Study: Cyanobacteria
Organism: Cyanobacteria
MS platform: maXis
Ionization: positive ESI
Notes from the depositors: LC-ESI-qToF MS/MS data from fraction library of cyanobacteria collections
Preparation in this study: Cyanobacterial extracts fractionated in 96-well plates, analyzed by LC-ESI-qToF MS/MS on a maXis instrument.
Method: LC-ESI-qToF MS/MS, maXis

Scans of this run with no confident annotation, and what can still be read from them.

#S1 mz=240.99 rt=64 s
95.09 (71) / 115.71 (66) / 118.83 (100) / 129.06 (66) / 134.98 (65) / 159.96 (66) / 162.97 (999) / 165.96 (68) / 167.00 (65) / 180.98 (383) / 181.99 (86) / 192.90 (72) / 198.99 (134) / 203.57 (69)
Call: Reads as inorganic or metal-containing ion. A better scan would help confirm this. (p = 0.61)

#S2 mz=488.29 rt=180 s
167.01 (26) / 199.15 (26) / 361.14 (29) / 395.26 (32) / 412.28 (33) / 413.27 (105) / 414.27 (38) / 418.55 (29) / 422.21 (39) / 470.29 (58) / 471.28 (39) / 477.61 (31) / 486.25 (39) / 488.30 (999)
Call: Tentative composition C26H43NNaO6+. A better scan would help confirm this.

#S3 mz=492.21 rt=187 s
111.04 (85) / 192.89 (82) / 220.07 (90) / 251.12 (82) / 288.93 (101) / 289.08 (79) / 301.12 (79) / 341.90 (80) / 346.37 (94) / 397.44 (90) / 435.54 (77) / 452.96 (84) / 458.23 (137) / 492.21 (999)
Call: Tentative composition C21H34NO12+. This spectrum alone may not be enough to confirm it.

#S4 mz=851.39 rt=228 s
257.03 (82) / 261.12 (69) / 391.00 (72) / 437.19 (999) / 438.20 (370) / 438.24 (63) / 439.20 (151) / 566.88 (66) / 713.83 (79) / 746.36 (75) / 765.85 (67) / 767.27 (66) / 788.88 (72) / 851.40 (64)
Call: Tentative composition C48H60NaO12+. A better scan would help confirm this. (p = 0.67)

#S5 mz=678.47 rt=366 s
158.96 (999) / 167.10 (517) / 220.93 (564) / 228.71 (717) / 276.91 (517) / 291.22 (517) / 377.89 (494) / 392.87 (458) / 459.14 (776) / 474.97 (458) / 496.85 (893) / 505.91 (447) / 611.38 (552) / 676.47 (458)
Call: Tentative composition C35H68NO11+. A better scan would help confirm this.

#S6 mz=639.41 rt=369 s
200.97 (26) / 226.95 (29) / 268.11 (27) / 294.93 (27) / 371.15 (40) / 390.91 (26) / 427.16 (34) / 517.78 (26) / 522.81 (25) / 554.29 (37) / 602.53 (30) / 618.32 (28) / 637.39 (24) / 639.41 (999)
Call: Tentative composition C33H60NaO10+. Another ion of the same compound would help confirm this.

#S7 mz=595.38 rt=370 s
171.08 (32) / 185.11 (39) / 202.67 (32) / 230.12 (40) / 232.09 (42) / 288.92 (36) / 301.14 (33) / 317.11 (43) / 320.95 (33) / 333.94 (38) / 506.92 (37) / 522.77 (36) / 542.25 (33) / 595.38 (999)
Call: Tentative composition C31H56NaO9+. Another ion of the same compound would help confirm this.

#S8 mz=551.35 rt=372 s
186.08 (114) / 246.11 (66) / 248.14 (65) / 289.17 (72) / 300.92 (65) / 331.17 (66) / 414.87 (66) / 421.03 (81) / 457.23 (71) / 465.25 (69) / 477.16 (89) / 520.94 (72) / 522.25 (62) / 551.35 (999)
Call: Tentative composition C29H52NaO8+. Another ion of the same compound would help confirm this.
